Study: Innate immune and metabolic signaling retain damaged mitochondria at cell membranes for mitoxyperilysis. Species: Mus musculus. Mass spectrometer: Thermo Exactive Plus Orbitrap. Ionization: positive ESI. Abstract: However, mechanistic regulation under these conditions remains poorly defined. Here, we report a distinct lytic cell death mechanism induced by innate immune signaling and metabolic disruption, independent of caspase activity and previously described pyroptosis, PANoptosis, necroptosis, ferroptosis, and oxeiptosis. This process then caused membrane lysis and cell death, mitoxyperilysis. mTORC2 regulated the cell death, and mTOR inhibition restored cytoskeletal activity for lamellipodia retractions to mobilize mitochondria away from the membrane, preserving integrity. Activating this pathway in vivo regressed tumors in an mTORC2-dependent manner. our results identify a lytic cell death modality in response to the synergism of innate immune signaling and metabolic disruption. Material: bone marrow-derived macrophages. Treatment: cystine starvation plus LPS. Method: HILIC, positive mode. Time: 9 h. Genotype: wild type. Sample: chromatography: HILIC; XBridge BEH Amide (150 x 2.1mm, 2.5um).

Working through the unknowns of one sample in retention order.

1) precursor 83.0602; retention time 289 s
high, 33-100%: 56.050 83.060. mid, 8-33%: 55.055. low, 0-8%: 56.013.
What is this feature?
Likely formula C4H6N2 ([M+H]+, ion C4H7N2+). Class: Azoles.
Peaks: m/z 56.050 C3H6N+ (HCN lost); m/z 83.060 C4H7N2+ precursor
Structure candidates for C4H6N2 [M+H]+, most likely first: 53% Fomepizole, Cc1cn[nH]c1; 7% 4-methylimidazole, Cc1cnc[nH]1; 40% something else

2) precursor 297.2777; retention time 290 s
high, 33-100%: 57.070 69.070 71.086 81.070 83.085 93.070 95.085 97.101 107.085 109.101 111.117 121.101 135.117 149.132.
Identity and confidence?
A weak lead: FA 18:1 methyl ester, C19H36O2, [M+H]+.
Peaks: m/z 57.070 C4H9+; m/z 69.070 C5H9+; m/z 71.086 C5H11+; m/z 81.070 C6H9+; m/z 83.085 C6H11+; m/z 93.070 C7H9+; m/z 95.085 C7H11+; m/z 97.101 C7H13+; m/z 107.085 C8H11+; m/z 109.101 C8H13+; m/z 111.117 C8H15+; m/z 121.101 C9H13+; m/z 135.117 C10H15+; m/z 149.132 C11H17+

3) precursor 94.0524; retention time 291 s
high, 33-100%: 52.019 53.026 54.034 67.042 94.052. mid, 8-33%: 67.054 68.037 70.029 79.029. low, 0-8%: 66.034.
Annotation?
Precursor loses HCN to 67.042. By mass alone: 79.029 C4H3N2+, 66.034 C4H4N+, 54.034 C3H4N+, 52.019 C3H2N+.

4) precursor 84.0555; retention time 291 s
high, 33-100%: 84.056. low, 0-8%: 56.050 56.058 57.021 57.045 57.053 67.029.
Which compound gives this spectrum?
Likely formula C3H5N3 ([M+H]+, ion C3H6N3+).

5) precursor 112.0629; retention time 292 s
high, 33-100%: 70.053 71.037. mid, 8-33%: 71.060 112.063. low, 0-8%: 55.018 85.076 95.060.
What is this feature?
Precursor loses C2H2O to 70.053. By mass alone: 95.060 C5H7N2+, 71.060 C3H7N2+.

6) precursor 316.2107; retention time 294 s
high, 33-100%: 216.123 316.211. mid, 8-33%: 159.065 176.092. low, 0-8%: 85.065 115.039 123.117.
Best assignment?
Tentatively COC(=O)CCC(=O)OCCN1C(C)(C)CC(O)CC1(C)C (C16H29NO5, [M+H]+).
Peaks: m/z 85.065 C5H9O+; m/z 115.039 C5H7O3+; m/z 123.117 C9H15+; m/z 159.065 C7H11O4+; m/z 176.092 C7H14NO4+; m/z 216.123 C10H18NO4+; m/z 316.211 C16H30NO5+ precursor
Structure candidates for C16H29NO5 [M+H]+, most likely first: 66% COC(=O)CCC(=O)OCCN1C(C)(C)CC(O)CC1(C)C; 6% C=C(CC(=O)OC)OOCCN1C(C)(C)CC(O)CC1(C)C; 3% COC(=O)CCC(=O)OCCN1C(C)(C)CCC(O)C1(C)C; 25% something else

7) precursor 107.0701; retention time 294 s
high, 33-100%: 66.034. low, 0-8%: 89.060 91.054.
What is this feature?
The ion is C4H11O3+. Some main peaks are unassigned, so the spectrum may be mixed.

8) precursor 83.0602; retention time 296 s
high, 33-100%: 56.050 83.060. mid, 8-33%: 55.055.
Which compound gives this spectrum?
Likely formula C4H6N2 ([M+H]+, ion C4H7N2+). Class: Azoles.
Peaks: m/z 56.050 C3H6N+ (HCN lost); m/z 83.060 C4H7N2+ precursor
Structure candidates for C4H6N2 [M+H]+, most likely first: 53% Fomepizole, Cc1cn[nH]c1; 7% 4-methylimidazole, Cc1cnc[nH]1; 40% something else

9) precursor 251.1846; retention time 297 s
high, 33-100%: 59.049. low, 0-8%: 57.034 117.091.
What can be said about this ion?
Tentatively Tetrapropylene glycol, CC(O)COC(C)COC(C)COC(C)CO (C12H26O5, [M+H]+). Class: Organooxygen compounds.
Peaks: m/z 57.034 C3H5O+; m/z 59.049 C3H7O+; m/z 117.091 C6H13O2+
Structure candidates for C12H26O5 [M+H]+, most likely first: 53% Tetrapropylene glycol, CC(O)COC(C)COC(C)COC(C)CO; 7% CC(O)COCC(C)OC(C)COCC(C)O; 6% 1-[2-[2-(2-hydroxypropoxy)propoxy]propoxy]propan-2-ol, CC(O)COCC(C)OCC(C)OCC(C)O; 4% 3-[3-[3-(3-hydroxypropoxy)propoxy]propoxy]propan-1-ol, OCCCOCCCOCCCOCCCO; 30% something else

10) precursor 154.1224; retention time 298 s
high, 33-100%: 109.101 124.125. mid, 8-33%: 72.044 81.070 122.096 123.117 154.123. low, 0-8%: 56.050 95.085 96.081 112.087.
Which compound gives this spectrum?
Ion formula probably C9H16NO+.
Peaks: m/z 56.050 C3H6N+ (C6H10O lost); m/z 72.044 C3H6NO+ (C6H10 lost); m/z 81.070 C6H9+ (C3H7NO lost); m/z 95.085 C7H11+ (C2H5NO lost); m/z 96.081 C6H10N+ (C3H6O lost); m/z 109.101 C8H13+ (CH3NO lost); m/z 122.096 C8H12N+ (CH4O lost); m/z 154.123 C9H16NO+ precursor

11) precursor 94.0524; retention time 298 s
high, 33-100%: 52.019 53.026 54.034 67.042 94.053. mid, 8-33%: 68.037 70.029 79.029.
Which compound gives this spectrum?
Precursor loses HCN to 67.042. By mass alone: 79.029 C4H3N2+, 54.034 C3H4N+, 52.019 C3H2N+.

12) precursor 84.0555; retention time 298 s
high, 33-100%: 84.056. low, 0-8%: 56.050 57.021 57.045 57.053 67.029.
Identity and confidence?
Likely formula C3H5N3 ([M+H]+, ion C3H6N3+).

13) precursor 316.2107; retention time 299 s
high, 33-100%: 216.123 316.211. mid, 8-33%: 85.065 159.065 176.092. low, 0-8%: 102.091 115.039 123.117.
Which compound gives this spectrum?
Tentatively COC(=O)CCC(=O)OCCN1C(C)(C)CC(O)CC1(C)C (C16H29NO5, [M+H]+).
Peaks: m/z 85.065 C5H9O+; m/z 102.091 C5H12NO+; m/z 115.039 C5H7O3+; m/z 123.117 C9H15+; m/z 159.065 C7H11O4+; m/z 176.092 C7H14NO4+; m/z 216.123 C10H18NO4+; m/z 316.211 C16H30NO5+ precursor
Structure candidates for C16H29NO5 [M+H]+, most likely first: 66% COC(=O)CCC(=O)OCCN1C(C)(C)CC(O)CC1(C)C; 6% C=C(CC(=O)OC)OOCCN1C(C)(C)CC(O)CC1(C)C; 3% COC(=O)CCC(=O)OCCN1C(C)(C)CCC(O)C1(C)C; 25% something else

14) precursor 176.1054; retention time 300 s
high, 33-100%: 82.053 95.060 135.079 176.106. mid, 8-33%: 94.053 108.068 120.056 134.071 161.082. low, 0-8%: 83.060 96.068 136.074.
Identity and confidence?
By mass alone: 161.082 C8H9N4+, 134.071 C7H8N3+, 120.056 C6H6N3+.

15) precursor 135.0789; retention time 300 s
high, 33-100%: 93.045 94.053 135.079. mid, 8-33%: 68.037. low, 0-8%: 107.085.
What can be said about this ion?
By mass alone: 107.085 C8H11+, 93.045 C5H5N2+.

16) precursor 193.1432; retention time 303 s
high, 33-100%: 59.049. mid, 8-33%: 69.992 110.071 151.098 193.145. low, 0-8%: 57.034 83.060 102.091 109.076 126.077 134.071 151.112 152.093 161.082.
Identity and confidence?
Ion formula probably C9H21O4+.
Peaks: m/z 57.034 C3H5O+; m/z 59.049 C3H7O+; m/z 193.145 C9H21O4+ precursor
Structure candidates for C9H20O4 [M+H]+, most likely first: 40% 2-[2-(2-hydroxypropoxy)propoxy]propan-1-ol, CC(O)COC(C)COC(C)CO; 60% something else

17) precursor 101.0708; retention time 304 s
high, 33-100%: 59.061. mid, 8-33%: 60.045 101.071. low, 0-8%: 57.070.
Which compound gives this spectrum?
Likely formula C4H8N2O ([M+H]+, ion C4H9N2O+). Class: Carboxylic acids and derivatives.
Peaks: m/z 59.061 C2H7N2+ (C2H2O lost); m/z 60.045 C2H6NO+ (C2H3N lost); m/z 101.071 C4H9N2O+ precursor
Structure candidates for C4H8N2O [M+H]+, most likely first: 14% N-(1-aminoethylidene)acetamide, CC(=O)N=C(C)N; 5% N-(methyliminomethyl)acetamide, CN=CNC(C)=O; 81% something else

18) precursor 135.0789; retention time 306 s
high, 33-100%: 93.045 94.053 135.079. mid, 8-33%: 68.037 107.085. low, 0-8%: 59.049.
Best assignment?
By mass alone: 107.085 C8H11+, 93.045 C5H5N2+.

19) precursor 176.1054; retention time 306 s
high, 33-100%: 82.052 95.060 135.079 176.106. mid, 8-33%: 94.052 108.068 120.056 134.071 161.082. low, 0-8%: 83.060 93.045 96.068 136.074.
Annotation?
By mass alone: 161.082 C8H9N4+, 134.071 C7H8N3+, 120.056 C6H6N3+.

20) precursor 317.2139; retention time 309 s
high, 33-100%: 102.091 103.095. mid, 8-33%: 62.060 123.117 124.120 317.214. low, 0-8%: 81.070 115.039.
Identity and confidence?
Likely formula C16H29NO5 ([M+H]+, ion C16H30NO5+). What was isolated is the M+1 isotope of that ion.

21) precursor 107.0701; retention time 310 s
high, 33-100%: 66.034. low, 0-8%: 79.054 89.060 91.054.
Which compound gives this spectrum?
The ion is C4H11O3+. Some main peaks are unassigned, so the spectrum may be mixed.

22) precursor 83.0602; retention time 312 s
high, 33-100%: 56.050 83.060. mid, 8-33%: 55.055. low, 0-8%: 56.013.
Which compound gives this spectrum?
Likely formula C4H6N2 ([M+H]+, ion C4H7N2+).
Peaks: m/z 56.050 C3H6N+ (HCN lost); m/z 83.060 C4H7N2+ precursor
Structure candidates for C4H6N2 [M+H]+, most likely first: 53% Fomepizole, Cc1cn[nH]c1; 7% 4-methylimidazole, Cc1cnc[nH]1; 40% something else

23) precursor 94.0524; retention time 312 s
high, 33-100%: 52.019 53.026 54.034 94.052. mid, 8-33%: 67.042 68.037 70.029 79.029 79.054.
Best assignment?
Precursor loses HCN to 67.042. By mass alone: 79.029 C4H3N2+, 54.034 C3H4N+, 52.019 C3H2N+.

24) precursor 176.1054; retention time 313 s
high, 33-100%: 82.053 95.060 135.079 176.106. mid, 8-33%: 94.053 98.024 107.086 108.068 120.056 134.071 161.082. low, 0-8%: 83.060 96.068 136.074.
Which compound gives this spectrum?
By mass alone: 161.082 C8H9N4+, 134.071 C7H8N3+, 120.056 C6H6N3+, 107.086 C8H11+.

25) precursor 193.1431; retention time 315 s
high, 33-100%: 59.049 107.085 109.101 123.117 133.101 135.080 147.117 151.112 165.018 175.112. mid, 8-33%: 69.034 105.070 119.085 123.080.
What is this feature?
Ion formula probably C9H21O4+. A better scan would help confirm this.

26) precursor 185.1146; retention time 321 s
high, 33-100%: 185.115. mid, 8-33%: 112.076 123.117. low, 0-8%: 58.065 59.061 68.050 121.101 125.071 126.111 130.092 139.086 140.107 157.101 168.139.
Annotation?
By mass alone: 140.107 C8H14NO+, 139.086 C7H11N2O+, 125.071 C6H9N2O+, 112.076 C6H10NO+.

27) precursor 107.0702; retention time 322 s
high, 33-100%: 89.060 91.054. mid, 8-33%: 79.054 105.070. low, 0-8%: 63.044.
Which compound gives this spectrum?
Tentatively Diethylene glycol, OCCOCCO (C4H10O3, [M+H]+). Class: Organooxygen compounds. A better scan would help confirm this.
Peaks: m/z 63.044 C2H7O2+ (C2H4O lost); m/z 89.060 C4H9O2+ (H2O lost)
Structure candidates for C4H10O3 [M+H]+, most likely first: 64% Diethylene glycol, OCCOCCO; 36% something else

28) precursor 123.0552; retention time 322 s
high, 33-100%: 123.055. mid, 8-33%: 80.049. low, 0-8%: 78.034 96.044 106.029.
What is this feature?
Likely Nicotinamide, NC(=O)c1cccnc1 (C6H6N2O, [M+H]+). Class: Pyridines and derivatives.
Peaks: m/z 78.034 C5H4N+ (CH3NO lost); m/z 80.049 C5H6N+ (HNCO lost); m/z 96.044 C5H6NO+ (HCN lost); m/z 106.029 C6H4NO+ (NH3 lost); m/z 123.055 C6H7N2O+ precursor
Structure candidates for C6H6N2O [M+H]+, most likely first: 76% Nicotinamide, NC(=O)c1cccnc1; 24% something else

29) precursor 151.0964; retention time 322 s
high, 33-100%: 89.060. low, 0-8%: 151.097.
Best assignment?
Likely formula C6H14O4 ([M+H]+, ion C6H15O4+).
Peaks: m/z 89.060 C4H9O2+ (C2H6O2 lost); m/z 151.097 C6H15O4+ precursor
Structure candidates for C6H14O4 [M+H]+, most likely first: 39% Triethylene glycol, OCCOCCOCCO; 61% something else
